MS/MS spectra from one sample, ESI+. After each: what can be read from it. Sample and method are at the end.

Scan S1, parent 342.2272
> [273.1845]=23.9
> [213.1636]=27.9 "C16H21+"
> [149.0598]=100.0 "C9H9O2+"
> [147.0804]=31.9 "C10H11O+"
> [143.0856]=30.1 "C11H11+"
> [137.0598]=35.4 "C8H9O2+"
> [133.0648]=22.9 "C9H9O+"
> [131.0857]=51.2 "C10H11+"
> [129.0701]=45.7 "C10H9+"
> [121.0651]=29.9 "C8H9O+"
> [119.0858]=29.3 "C9H11+"
> [117.0702]=42.5 "C9H9+"
> [105.0703]=40.0 "C8H9+"
> [95.0496]=44.4 "C6H7O+"
> [93.0704]=35.1 "C7H9+"
> [91.0548]=58.0 "C7H7+"
> [81.0705]=34.9 "C6H9+"
> [79.0548]=33.3 "C6H7+"
-> Ion C18H32NO5+, likely [M+NH4]+ of C18H28O5; structure open. (p = 0.83). RT = 297 s

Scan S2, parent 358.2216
> [175.0754]=41.4 "C11H11O2+"
> [165.1270]=39.5 "C11H17O+"
> [149.0599]=77.3 "C9H9O2+"
> [137.0598]=100.0 "C8H9O2+"
> [133.0648]=41.0 "C9H9O+"
> [131.0858]=42.6 "C10H11+"
> [123.1170]=50.1 "C9H15+"
> [121.0652]=51.2 "C8H9O+"
> [117.0701]=42.8 "C9H9+"
> [109.0650]=45.8 "C7H9O+"
> [107.0860]=40.2 "C8H11+"
> [107.0496]=44.0 "C7H7O+"
> [105.0703]=56.7 "C8H9+"
> [95.0496]=68.2 "C6H7O+"
> [93.0704]=63.1 "C7H9+"
> [91.0547]=78.9 "C7H7+"
> [81.0705]=72.9 "C6H9+"
> [79.0548]=65.2 "C6H7+"
-> Tentative composition C18H32NO6+. (p = 0.61). RT = 278 s

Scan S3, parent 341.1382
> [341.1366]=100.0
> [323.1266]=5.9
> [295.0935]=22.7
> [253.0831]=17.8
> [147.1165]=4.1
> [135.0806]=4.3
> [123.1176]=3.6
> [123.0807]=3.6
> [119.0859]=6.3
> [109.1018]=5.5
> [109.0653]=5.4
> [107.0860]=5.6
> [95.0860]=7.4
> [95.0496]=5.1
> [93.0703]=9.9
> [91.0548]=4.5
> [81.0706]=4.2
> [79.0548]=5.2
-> By mass alone: 147.1165 C11H15+, 135.0806 C9H11O+, 123.1176 C9H15+, 123.0807 C8H11O+, 119.0859 C9H11+, 109.1018 C8H13+, 109.0653 C7H9O+, 107.0860 C8H11+, 95.0860 C7H11+, 95.0496 C6H7O+, 93.0703 C7H9+, 91.0548 C7H7+, 81.0706 C6H9+, 79.0548 C6H7+. No confident formula. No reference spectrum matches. RT = 292 s

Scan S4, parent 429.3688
> [429.3688]=100.0 "C24H49N2O4+ (precursor)"
> [370.2952]=24.3 "C21H40NO4+ loss of C3H9N"
> [352.2846]=11.1 "C21H38NO3+ loss of C3H11NO"
> [158.0812]=18.4 "C7H12NO3+"
> [116.0709]=46.1 "C5H10NO2+"
> [112.0761]=4.7 "C6H10NO+"
> [97.1017]=1.5
> [88.0762]=3.7 "C4H10NO+"
> [83.0861]=1.5
-> Tentative composition C24H49N2O4+. (p = 0.69). RT = 279 s

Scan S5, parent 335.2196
> [335.2193]=100.0 "C18H32NaO4+ (precursor)"
> [317.2093]=3.9 "C18H30NaO3+ loss of H2O"
> [303.1587]=6.0
> [221.1537]=14.8 "C14H21O2+"
> [189.1277]=2.6
> [189.0912]=2.2
> [153.0911]=6.8 "C9H13O2+"
> [149.0962]=2.5 "C10H13O+"
> [147.1167]=2.1
> [119.0858]=2.1
> [115.0393]=57.0 "C5H7O3+"
> [105.0701]=2.5 "C8H9+"
> [95.0861]=2.4 "C7H11+"
> [95.0497]=2.0
> [93.0704]=2.9 "C7H9+"
> [91.0549]=2.1
> [87.0446]=10.6 "C4H7O2+"
> [81.0705]=2.3 "C6H9+"
-> Ion C18H32NaO4+, likely [M+Na]+ of C18H32O4; structure open. Another ion of the same compound would help confirm this. (p = 0.88). RT = 307 s

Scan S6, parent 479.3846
> [479.3846]=100.0 "C28H51N2O4+ (precursor)"
> [420.3109]=19.9 "C25H42NO4+ loss of C3H9N"
> [402.3004]=3.9 "C25H40NO3+ loss of C3H11NO"
> [158.0813]=18.4 "C7H12NO3+"
> [133.1015]=1.7 "C10H13+"
> [121.1015]=2.0 "C9H13+"
> [119.0860]=1.8 "C9H11+"
> [116.0710]=39.9 "C5H10NO2+"
> [114.0553]=2.2 "C5H8NO2+"
> [112.0761]=5.5 "C6H10NO+"
> [109.1014]=1.6
> [107.0859]=1.7 "C8H11+"
> [95.0861]=3.8 "C7H11+"
> [93.0704]=3.1 "C7H9+"
> [91.0547]=2.0 "C7H7+"
> [88.0762]=3.3 "C4H10NO+"
> [81.0705]=3.6 "C6H9+"
> [79.0548]=2.3 "C6H7+"
-> Tentative composition C28H51N2O4+. (p = 0.88). RT = 283 s

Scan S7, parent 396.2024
> [266.1378]=11.5
> [155.1066]=28.0 "C9H15O2+"
> [137.0962]=100.0 "C9H13O+"
> [119.0858]=33.1 "C9H11+"
> [111.0808]=47.1 "C7H11O+"
> [109.1016]=59.7 "C8H13+"
> [107.0860]=18.7 "C8H11+"
> [97.0651]=11.7 "C6H9O+"
> [95.0860]=32.1 "C7H11+"
> [95.0496]=16.1 "C6H7O+"
> [93.0704]=55.5 "C7H9+"
> [91.0549]=25.0 "C7H7+"
> [87.0448]=12.0 "C4H7O2+"
> [85.0654]=11.5 "C5H9O+"
> [83.0861]=62.8 "C6H11+"
> [81.0705]=17.4 "C6H9+"
> [81.0341]=74.4 "C5H5O+"
> [79.0549]=20.3 "C6H7+"
-> Ion C20H30NO7+, likely [M+NH4]+ of C20H26O7; structure open. This scan alone may not settle the call. (p = 0.86). RT = 274 s

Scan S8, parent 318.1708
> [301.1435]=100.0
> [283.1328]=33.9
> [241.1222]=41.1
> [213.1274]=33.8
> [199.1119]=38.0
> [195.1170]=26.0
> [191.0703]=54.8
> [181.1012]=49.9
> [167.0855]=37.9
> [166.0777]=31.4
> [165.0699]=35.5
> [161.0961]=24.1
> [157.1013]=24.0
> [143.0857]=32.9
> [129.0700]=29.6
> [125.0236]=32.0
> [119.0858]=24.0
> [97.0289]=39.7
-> Ranked ion formulas (unconfirmed): C18H24NO4+, score 0.85. Top candidate: [M+NH4]+ of C18H20O4. Assuming C18H24NO4+: assigned ions: 301.1435 C18H21O4+, 283.1328 C18H19O3+, 241.1222 C16H17O2+, 213.1274 C15H17O+, 199.1119 C14H15O+, 195.1170 C15H15+, 191.0703 C11H11O3+, 181.1012 C14H13+, 167.0855 C13H11+, 165.0699 C13H9+, 161.0961 C11H13O+, 157.1013 C12H13+, 143.0857 C11H11+, 129.0700 C10H9+, 125.0236 C6H5O3+, 119.0858 C9H11+, 97.0289 C5H5O2+. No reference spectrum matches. RT = 287 s

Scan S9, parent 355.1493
> [355.1509]=100.0 "C19H24NaO5+ (precursor)"
> [286.0810]=22.2 "C14H15NaO5+•"
> [285.0738]=2.9 "C14H14NaO5+ loss of C5H10"
> [269.0784]=11.8 "C14H14NaO4+ loss of C5H10O"
> [257.0783]=22.3 "C13H14NaO4+ loss of C6H10O"
> [245.2258]=2.2
> [179.0310]=1.7 "C7H8NaO4+"
> [171.0415]=2.1 "C9H8NaO2+"
> [133.1012]=1.7 "C10H13+"
> [119.0856]=2.4 "C9H11+"
> [115.0390]=2.6 "C5H7O3+"
> [111.0442]=2.0 "C6H7O2+"
> [109.1017]=3.2 "C8H13+"
> [107.0857]=2.9 "C8H11+"
> [105.0703]=1.7 "C8H9+"
> [95.0859]=4.2 "C7H11+"
> [93.0702]=2.9 "C7H9+"
> [81.0705]=4.6 "C6H9+"
-> Ion C19H24NaO5+, likely [M+Na]+ of C19H24O5; structure open. (p = 0.86). RT = 299 s

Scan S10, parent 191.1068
> [191.1068]=32.0 "C12H15O2+ (precursor)"
> [173.0962]=19.1 "C12H13O+ loss of H2O"
> [159.0441]=100.0
> [149.0960]=6.9 "C10H13O+ loss of C2H2O"
> [149.0598]=6.1 "C9H9O2+ loss of C3H6"
> [145.1012]=28.5 "C11H13+ loss of CH2O2"
> [145.0650]=6.6 "C10H9O+ loss of C2H6O"
> [135.0807]=9.9 "C9H11O+ loss of C3H4O"
> [131.0857]=70.2 "C10H11+ loss of C2H4O2"
> [131.0493]=17.3 "C9H7O+ loss of C3H8O"
> [121.1015]=14.2 "C9H13+ loss of C3H2O2"
> [119.0859]=9.5 "C9H11+ loss of C3H4O2"
> [117.0702]=11.0 "C9H9+ loss of C3H6O2"
> [107.0860]=13.3 "C8H11+ loss of C4H4O2"
> [95.0497]=8.1 "C6H7O+ loss of C6H8O"
> [93.0703]=8.8 "C7H9+ loss of C5H6O2"
> [91.0548]=12.3 "C7H7+"
> [79.0549]=10.2 "C6H7+"
-> The ion is C12H15O2+. (p = 1.00). RT = 296 s

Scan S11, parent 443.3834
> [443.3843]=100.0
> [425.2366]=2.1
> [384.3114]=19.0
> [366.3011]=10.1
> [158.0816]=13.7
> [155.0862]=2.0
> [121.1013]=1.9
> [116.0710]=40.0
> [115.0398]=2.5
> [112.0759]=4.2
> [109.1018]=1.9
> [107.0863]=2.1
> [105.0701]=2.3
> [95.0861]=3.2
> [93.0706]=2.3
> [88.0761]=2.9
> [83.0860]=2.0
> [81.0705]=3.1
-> Precursor loses C3H9N to 384.3114. Ranked ion formulas (unconfirmed): C25H51N2O4+, score 0.58. Top candidate: [M+H]+ of C25H50N2O4. Assuming C25H51N2O4+: main product ions: 384.3114 C22H42NO4+, 366.3011 C22H40NO3+, 158.0816 C7H12NO3+, 155.0862 C12H11+, 121.1013 C9H13+, 116.0710 C5H10NO2+, 115.0398 C5H7O3+, 112.0759 C6H10NO+, 109.1018 C8H13+, 107.0863 C8H11+, 105.0701 C8H9+, 95.0861 C7H11+, 93.0706 C7H9+, 88.0761 C4H10NO+, 83.0860 C6H11+, 81.0705 C6H9+. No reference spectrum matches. RT = 290 s

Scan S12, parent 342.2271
> [289.1795]=8.8 "C18H25O3+ loss of 2 H2O + NH3"
> [151.0758]=8.5 "C9H11O2+"
> [149.0599]=100.0 "C9H9O2+"
> [137.0595]=8.7 "C8H9O2+"
> [121.0652]=25.9 "C8H9O+"
> [119.0858]=7.2 "C9H11+"
> [109.1015]=8.9 "C8H13+"
> [107.0860]=8.7 "C8H11+"
> [107.0494]=9.5 "C7H7O+"
> [105.0700]=12.5 "C8H9+"
> [95.0862]=11.1 "C7H11+"
> [95.0499]=11.1 "C6H7O+"
> [93.0704]=11.2 "C7H9+"
> [93.0340]=11.4 "C6H5O+"
> [91.0550]=8.7 "C7H7+"
> [83.0498]=7.3 "C5H7O+"
> [81.0706]=12.1 "C6H9+"
> [79.0548]=12.6 "C6H7+"
-> Ion C18H32NO5+, likely [M+NH4]+ of C18H28O5; structure open. (p = 0.83). RT = 275 s

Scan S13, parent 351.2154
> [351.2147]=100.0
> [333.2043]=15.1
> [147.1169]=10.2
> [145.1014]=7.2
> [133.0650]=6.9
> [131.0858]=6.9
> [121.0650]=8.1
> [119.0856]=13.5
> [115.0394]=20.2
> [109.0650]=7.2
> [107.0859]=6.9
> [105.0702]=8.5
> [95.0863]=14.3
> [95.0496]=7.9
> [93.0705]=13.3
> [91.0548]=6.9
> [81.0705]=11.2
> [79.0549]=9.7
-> By mass alone: 147.1169 C11H15+, 145.1014 C11H13+, 131.0858 C10H11+, 121.0650 C8H9O+, 119.0856 C9H11+, 115.0394 C5H7O3+, 109.0650 C7H9O+, 107.0859 C8H11+, 105.0702 C8H9+, 95.0863 C7H11+, 95.0496 C6H7O+, 93.0705 C7H9+, 91.0548 C7H7+, 81.0705 C6H9+, 79.0549 C6H7+. Ranked ion formulas (unconfirmed): C18H32NaO5+, score 0.13. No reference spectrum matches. RT = 298 s

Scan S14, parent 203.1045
> [203.1053]=100.0 "C11H16NaO2+ (precursor)"
> [185.0967]=14.1
> [175.1125]=10.5
> [175.0756]=16.3
> [161.0599]=11.9
> [157.1017]=14.1
> [157.0651]=16.1
> [147.0810]=15.5 "C10H11O+ loss of CH5NaO"
> [143.0861]=17.2 "C11H11+ loss of H5NaO2"
> [133.1016]=9.9 "C10H13+ loss of CH3NaO2"
> [133.0653]=18.7 "C9H9O+ loss of C2H7NaO"
> [129.0707]=23.5 "C10H9+ loss of CH7NaO2"
> [128.9509]=12.6
> [128.0625]=17.1
> [119.0860]=14.6 "C9H11+ loss of C2H5NaO2"
> [105.0705]=18.3 "C8H9+ loss of C3H7NaO2"
> [105.0341]=10.1 "C7H5O+ loss of C4H11NaO"
> [91.0550]=19.3 "C7H7+"
-> Likely Dihydroactinidiolide, CC1(C)CCCC2(C)OC(=O)C=C12 (C11H16O2, [M+Na]+). Another ion of the same compound would help confirm this. (p = 0.82). RT = 283 s

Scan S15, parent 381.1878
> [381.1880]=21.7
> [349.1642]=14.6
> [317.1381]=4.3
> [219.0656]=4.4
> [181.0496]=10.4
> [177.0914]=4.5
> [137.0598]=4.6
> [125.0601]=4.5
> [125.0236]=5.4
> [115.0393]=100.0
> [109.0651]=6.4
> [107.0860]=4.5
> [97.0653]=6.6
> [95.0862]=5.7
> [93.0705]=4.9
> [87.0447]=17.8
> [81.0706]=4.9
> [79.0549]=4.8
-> By mass alone: 125.0236 C6H5O3+, 115.0393 C5H7O3+, 109.0651 C7H9O+, 97.0653 C6H9O+, 95.0862 C7H11+, 87.0447 C4H7O2+. Ranked ion formulas (unconfirmed): C18H30NaO7+, score 0.18. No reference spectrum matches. RT = 285 s

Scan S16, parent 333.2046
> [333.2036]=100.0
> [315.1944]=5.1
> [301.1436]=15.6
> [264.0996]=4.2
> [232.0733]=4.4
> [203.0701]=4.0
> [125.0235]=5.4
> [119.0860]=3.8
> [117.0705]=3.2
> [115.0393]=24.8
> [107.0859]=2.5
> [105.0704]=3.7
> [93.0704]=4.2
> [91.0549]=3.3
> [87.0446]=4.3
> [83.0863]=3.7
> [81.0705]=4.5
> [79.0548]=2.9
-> Precursor loses H2O to 315.1944. By mass alone: 125.0235 C6H5O3+, 119.0860 C9H11+, 117.0705 C9H9+, 115.0393 C5H7O3+, 107.0859 C8H11+, 105.0704 C8H9+, 93.0704 C7H9+, 91.0549 C7H7+, 87.0446 C4H7O2+, 83.0863 C6H11+, 81.0705 C6H9+, 79.0548 C6H7+. No confident formula. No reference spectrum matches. RT = 301 s

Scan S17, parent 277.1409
> [277.1414]=100.0 "C14H22NaO4+ (precursor)"
> [259.2077]=8.4
> [161.1325]=7.3 "C12H17+"
> [149.1329]=8.3 "C11H17+"
> [147.1168]=9.9 "C11H15+"
> [145.1011]=8.6 "C11H13+"
> [135.1173]=11.3 "C10H15+"
> [133.1014]=12.1 "C10H13+"
> [121.1016]=15.6 "C9H13+"
> [119.0860]=8.9 "C9H11+"
> [109.1016]=15.1 "C8H13+"
> [107.0860]=15.7 "C8H11+"
> [105.0702]=7.1 "C8H9+"
> [95.0862]=14.2 "C7H11+"
> [93.0704]=16.1 "C7H9+"
> [91.0547]=7.7 "C7H7+"
> [81.0707]=14.7 "C6H9+"
> [79.0549]=7.8 "C6H7+"
-> Ion C14H22NaO4+, likely [M+Na]+ of C14H22O4; structure open. Another ion of the same compound would help confirm this. (p = 0.84). RT = 290 s

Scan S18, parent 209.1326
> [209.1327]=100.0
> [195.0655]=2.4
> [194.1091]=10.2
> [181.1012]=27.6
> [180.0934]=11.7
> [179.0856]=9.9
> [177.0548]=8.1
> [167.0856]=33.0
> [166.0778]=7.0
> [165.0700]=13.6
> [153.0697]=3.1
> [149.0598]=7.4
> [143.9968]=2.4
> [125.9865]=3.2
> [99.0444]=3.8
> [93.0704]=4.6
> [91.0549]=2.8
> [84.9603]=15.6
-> Likely calcium adduct ion: CaC10H21N2+. (p = 0.50). RT = 308 s

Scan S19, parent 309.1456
> [309.1458]=100.0 "C18H22NaO3+ (precursor)"
> [291.1956]=11.7
> [291.1348]=6.3 "C18H20NaO2+ loss of H2O"
> [273.1844]=6.7
> [245.1902]=5.6
> [155.1068]=5.3 "C9H15O2+"
> [151.1117]=5.3 "C10H15O+"
> [137.0963]=5.0 "C9H13O+"
> [133.1015]=4.9 "C10H13+"
> [119.0857]=8.3 "C9H11+"
> [109.1019]=8.6 "C8H13+"
> [105.0703]=6.0 "C8H9+"
> [99.0808]=7.2 "C6H11O+"
> [95.0861]=9.9 "C7H11+"
> [93.0705]=7.2 "C7H9+"
> [91.0547]=6.2 "C7H7+"
> [81.0706]=7.9 "C6H9+"
> [79.0547]=5.6 "C6H7+"
-> Tentative composition C18H22NaO3+. Another ion of the same compound would help confirm this. (p = 0.65). RT = 299 s

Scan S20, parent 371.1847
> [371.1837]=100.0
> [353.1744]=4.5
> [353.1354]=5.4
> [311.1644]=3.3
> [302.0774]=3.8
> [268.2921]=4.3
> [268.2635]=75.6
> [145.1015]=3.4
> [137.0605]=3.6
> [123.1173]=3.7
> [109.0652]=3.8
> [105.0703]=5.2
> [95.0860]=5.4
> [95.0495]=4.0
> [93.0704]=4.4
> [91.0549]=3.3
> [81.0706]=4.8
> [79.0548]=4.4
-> By mass alone: 109.0652 C7H9O+, 105.0703 C8H9+, 95.0860 C7H11+, 95.0495 C6H7O+, 93.0704 C7H9+, 81.0706 C6H9+, 79.0548 C6H7+. No confident formula. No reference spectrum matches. RT = 301 s

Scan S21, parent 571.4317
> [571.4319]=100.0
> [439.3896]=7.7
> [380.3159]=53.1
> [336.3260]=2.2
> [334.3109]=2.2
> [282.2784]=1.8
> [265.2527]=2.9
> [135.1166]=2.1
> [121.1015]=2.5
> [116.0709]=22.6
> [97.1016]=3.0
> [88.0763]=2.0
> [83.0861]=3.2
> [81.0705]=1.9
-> Precursor loses C5H8O4 to 439.3896. Ranked ion formulas (unconfirmed): C31H59N2O7+, score 0.65. Assuming C31H59N2O7+: assigned ions: 439.3896 C26H51N2O3+, 380.3159 C23H42NO3+, 336.3260 C22H42NO+, 334.3109 C22H40NO+, 265.2527 C18H33O+, 121.1015 C9H13+, 116.0709 C5H10NO2+, 97.1016 C7H13+, 83.0861 C6H11+. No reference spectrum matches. RT = 306 s

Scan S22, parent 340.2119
> [169.1222]=33.6 "C10H17O2+"
> [151.1115]=18.4 "C10H15O+"
> [149.0597]=17.5 "C9H9O2+"
> [135.0803]=16.0 "C9H11O+"
> [133.1013]=16.0 "C10H13+"
> [123.1171]=100.0 "C9H15+"
> [121.1014]=26.9 "C9H13+"
> [119.0858]=19.6 "C9H11+"
> [111.0442]=20.7 "C6H7O2+"
> [109.1015]=54.9 "C8H13+"
> [109.0652]=22.6 "C7H9O+"
> [107.0859]=31.4 "C8H11+"
> [105.0702]=16.1 "C8H9+"
> [99.0446]=15.4 "C5H7O2+"
> [95.0860]=28.9 "C7H11+"
> [95.0497]=66.8 "C6H7O+"
> [93.0705]=24.2 "C7H9+"
> [81.0705]=44.5 "C6H9+"
-> Ion C18H30NO5+, likely [M+NH4]+ of C18H26O5; structure open. (p = 0.84). RT = 305 s

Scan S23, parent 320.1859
> [179.0855]=41.0
> [171.0806]=51.9 "C12H11O+"
> [169.1012]=57.6 "C13H13+"
> [167.0856]=81.2 "C13H11+"
> [165.0700]=46.8 "C13H9+"
> [155.0856]=86.8 "C12H11+"
> [153.0699]=55.7 "C12H9+"
> [145.1012]=33.6 "C11H13+"
> [143.0856]=57.0 "C11H11+"
> [141.0699]=80.7 "C11H9+"
> [131.0857]=44.0 "C10H11+"
> [129.0700]=100.0 "C10H9+"
> [128.0623]=45.1 "C10H8+•"
> [117.0702]=56.2 "C9H9+"
> [115.0545]=40.5 "C9H7+"
> [105.0703]=44.9 "C8H9+"
> [91.0548]=75.7 "C7H7+"
> [79.0549]=33.8 "C6H7+"
-> Tentative composition C18H26NO4+. (p = 0.50). RT = 276 s

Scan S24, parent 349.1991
> [349.1991]=100.0 "C18H30NaO5+ (precursor)"
> [331.1897]=4.2 "C18H28NaO4+ loss of H2O"
> [317.1382]=10.5
> [219.0652]=6.5
> [209.0784]=3.5 "C9H14NaO4+"
> [177.0910]=3.8 "C11H13O2+"
> [125.0234]=3.0 "C6H5O3+"
> [119.0860]=3.2 "C9H11+"
> [115.0393]=31.8 "C5H7O3+"
> [109.0652]=3.3 "C7H9O+"
> [107.0498]=3.3 "C7H7O+"
> [105.0705]=3.4 "C8H9+"
> [95.0495]=3.3 "C6H7O+"
> [93.0705]=4.3 "C7H9+"
> [91.0547]=3.2 "C7H7+"
> [87.0448]=5.5 "C4H7O2+"
> [81.0705]=4.9 "C6H9+"
> [79.0549]=3.1 "C6H7+"
-> Tentative composition C18H30NaO5+. Another ion of the same compound would help confirm this. (p = 0.83). RT = 289 s

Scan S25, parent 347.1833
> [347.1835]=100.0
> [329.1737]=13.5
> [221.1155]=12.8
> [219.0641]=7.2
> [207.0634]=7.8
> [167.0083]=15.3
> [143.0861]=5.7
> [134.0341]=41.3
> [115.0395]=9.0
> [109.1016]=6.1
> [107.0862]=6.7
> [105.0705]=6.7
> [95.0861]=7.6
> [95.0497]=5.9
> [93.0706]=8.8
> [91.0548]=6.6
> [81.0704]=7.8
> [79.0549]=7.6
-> Precursor loses H2O to 329.1737. By mass alone: 143.0861 C11H11+, 115.0395 C5H7O3+, 109.1016 C8H13+, 107.0862 C8H11+, 105.0705 C8H9+, 95.0861 C7H11+, 95.0497 C6H7O+, 93.0706 C7H9+, 91.0548 C7H7+, 81.0704 C6H9+, 79.0549 C6H7+. No confident formula. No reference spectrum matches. RT = 303 s

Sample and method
Species: Stachytarpheta cayennensis
Acquired on: Q Exactive
Extract: methanol-water (4:1)
Method: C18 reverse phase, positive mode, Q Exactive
Latitude and longitude as deposited: 21.64 N, 158.07 W
Material: plant
Project: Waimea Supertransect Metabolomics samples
